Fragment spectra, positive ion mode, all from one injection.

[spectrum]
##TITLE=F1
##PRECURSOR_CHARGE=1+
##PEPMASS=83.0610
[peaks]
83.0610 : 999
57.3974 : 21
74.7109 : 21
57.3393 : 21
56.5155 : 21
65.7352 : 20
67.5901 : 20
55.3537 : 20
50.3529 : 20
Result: Ion formula probably C4H7N2+. Another ion of the same compound would help confirm this. Observed at 14.3 min. Energy setting: 35.

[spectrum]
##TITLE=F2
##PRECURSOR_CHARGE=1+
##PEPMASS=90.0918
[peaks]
72.0815 : 999 C4H10N+
90.0919 : 856 precursor
70.0659 : 49
Result: [M+H]+ of C4H11NO; a weak lead is Dimethylethanolamine, CN(C)CCO or something close to it. Observed at 14.3 min. Energy setting: 35.
Structure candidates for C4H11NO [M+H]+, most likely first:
- Dimethylethanolamine, CN(C)CCO 0.23
- not listed 0.77

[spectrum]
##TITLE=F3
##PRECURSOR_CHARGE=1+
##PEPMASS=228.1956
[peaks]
128.9538 : 999
95.0863 : 657 C7H11+
109.1019 : 363 C8H13+
81.0705 : 280 C6H9+
83.0866 : 230 C6H11+
116.8491 : 214
202.0389 : 210
67.0549 : 187 C5H7+
Result: Ion formula probably C13H26NO2+. Observed at 15.0 min. Energy setting: 35.

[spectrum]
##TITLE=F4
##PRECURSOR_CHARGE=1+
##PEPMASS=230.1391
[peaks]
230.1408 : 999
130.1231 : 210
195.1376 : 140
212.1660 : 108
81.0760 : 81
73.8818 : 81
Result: Ion formula probably C12H16N5+. Another ion of the same compound would help confirm this. The spectrum may be mixed. Observed at 14.2 min. Energy setting: 35.

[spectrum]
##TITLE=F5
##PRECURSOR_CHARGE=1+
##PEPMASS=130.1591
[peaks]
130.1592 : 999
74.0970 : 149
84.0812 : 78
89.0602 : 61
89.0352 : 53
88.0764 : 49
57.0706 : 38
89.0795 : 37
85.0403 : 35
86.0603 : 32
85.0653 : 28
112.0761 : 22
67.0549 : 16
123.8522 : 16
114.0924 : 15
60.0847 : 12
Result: Ion formula probably C8H20N+. Observed at 14.8 min. Energy setting: 35.

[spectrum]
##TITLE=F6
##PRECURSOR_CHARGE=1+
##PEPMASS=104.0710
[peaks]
104.0711 : 999 precursor
58.0658 : 983 C3H8N+
86.0608 : 517 C4H8NO+
87.0558 : 243
62.9825 : 215
60.0814 : 160 C3H10N+
57.0343 : 121 C3H5O+
69.9700 : 118
Result: [M+H]+ of C4H9NO2; a weak lead is 3-aminoisobutanoic acid, CC(CN)C(=O)O or something close to it. Observed at 15.1 min. Energy setting: 35.
Structure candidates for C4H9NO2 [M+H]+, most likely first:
- 3-aminoisobutanoic acid, CC(CN)C(=O)O 0.34
- not listed 0.66

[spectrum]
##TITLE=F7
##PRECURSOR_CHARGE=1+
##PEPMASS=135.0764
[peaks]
117.0662 : 999 C4H9N2O2+
87.0558 : 499 C3H7N2O+
135.0765 : 366 precursor
95.0609 : 240
99.0554 : 187 C4H7N2O+
73.0655 : 172
71.0298 : 55
Result: C4H11N2O3+; most likely C4H10N2O3 as [M+H]+. No structure assigned. Observed at 14.5 min. Energy setting: 35.

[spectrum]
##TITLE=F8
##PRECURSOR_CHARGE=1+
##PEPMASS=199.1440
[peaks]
173.1172 : 999
109.1015 : 938 C8H13+
74.0971 : 456 C4H12N+
158.1541 : 316
172.1327 : 297 C9H18NO2+
155.1064 : 288 C9H15O2+
67.0549 : 269 C5H7+
69.0706 : 160 C5H9+
100.0764 : 147 C5H10NO+
83.0863 : 91 C6H11+
119.0864 : 85 C9H11+
81.0704 : 83 C6H9+
95.0859 : 79 C7H11+
111.1171 : 71 C8H15+
93.0707 : 67 C7H9+
137.0960 : 65 C9H13O+
181.0971 : 56
121.1020 : 51 C9H13+
59.0502 : 47 C3H7O+
Result: The ion is C10H19N2O2+. Observed at 14.8 min. Energy setting: 35.

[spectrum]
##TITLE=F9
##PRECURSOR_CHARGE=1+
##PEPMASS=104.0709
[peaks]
58.0660 : 999 C3H8N+
104.0712 : 857 precursor
86.0606 : 590 C4H8NO+
87.0560 : 181
62.9826 : 173
86.0971 : 140
60.0818 : 118 C3H10N+
61.9264 : 95
Result: C4H10NO2+; most likely C4H9NO2 as [M+H]+. No structure assigned. Observed at 14.6 min. Energy setting: 35.

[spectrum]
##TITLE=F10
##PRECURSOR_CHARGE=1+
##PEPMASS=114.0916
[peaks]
114.0917 : 999 precursor
79.0549 : 31 C6H7+
96.0813 : 29 C6H10N+
72.0815 : 29 C4H10N+
69.0706 : 21 C5H9+
97.0653 : 16 C6H9O+
73.0848 : 7
71.0861 : 6 C5H11+
Result: Likely Caprolactam, OC1=NCCCCC1 (C6H11NO, [M+H]+). Observed at 14.6 min. Energy setting: 35.
Structure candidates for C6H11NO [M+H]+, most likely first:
- Caprolactam, OC1=NCCCCC1 0.70
- not listed 0.30

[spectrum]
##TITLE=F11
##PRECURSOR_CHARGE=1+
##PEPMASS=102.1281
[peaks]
102.1282 : 999 precursor
61.0404 : 221
58.0660 : 204 C3H8N+
60.0816 : 135 C3H10N+
74.0969 : 46 C4H12N+
59.0610 : 38
60.0451 : 29
84.0813 : 21
72.0815 : 20 C4H10N+
85.0292 : 17
Result: The ion is C6H16N+. Likely class: Organonitrogen compounds. Observed at 14.4 min. Energy setting: 35.

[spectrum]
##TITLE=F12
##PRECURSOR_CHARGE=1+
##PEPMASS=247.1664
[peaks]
124.0871 : 999 C6H10N3+
148.0869 : 48 C8H10N3+
164.9309 : 36
165.1133 : 33
196.9503 : 29
64.9223 : 29
65.9724 : 28
Result: Ion formula probably C12H19N6+. Observed at 15.0 min. Energy setting: 35.

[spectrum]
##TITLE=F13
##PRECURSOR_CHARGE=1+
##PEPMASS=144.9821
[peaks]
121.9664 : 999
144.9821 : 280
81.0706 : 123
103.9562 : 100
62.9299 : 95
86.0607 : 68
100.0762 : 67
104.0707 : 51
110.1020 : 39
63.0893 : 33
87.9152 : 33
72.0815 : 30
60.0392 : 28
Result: Likely inorganic or metal-containing ion. Observed at 15.0 min. Energy setting: 35.

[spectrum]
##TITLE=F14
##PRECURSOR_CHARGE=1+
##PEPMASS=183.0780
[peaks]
98.9846 : 999 H4O4P+
118.9677 : 605
141.9838 : 251
127.0160 : 246 C2H8O4P+
115.9647 : 245
91.9650 : 137
133.9754 : 94
85.1098 : 67
78.8752 : 66
59.8982 : 64
95.0012 : 63
Result: [M+H]+ of C6H15O4P; a weak lead is Triethyl phosphate, CCOP(=O)(OCC)OCC or something close to it. The spectrum may be mixed. Observed at 15.2 min. Energy setting: 35.
Structure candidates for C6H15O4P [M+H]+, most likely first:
- Triethyl phosphate, CCOP(=O)(OCC)OCC 0.36
- not listed 0.64

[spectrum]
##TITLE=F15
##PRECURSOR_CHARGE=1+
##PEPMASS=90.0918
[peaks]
72.0815 : 999 C4H10N+
90.0919 : 838 precursor
70.0658 : 50
Result: [M+H]+ of C4H11NO; a weak lead is Dimethylethanolamine, CN(C)CCO or something close to it. Observed at 15.1 min. Energy setting: 35.
Structure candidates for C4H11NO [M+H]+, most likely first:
- Dimethylethanolamine, CN(C)CCO 0.45
- not listed 0.55

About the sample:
Sample: blank or medium control
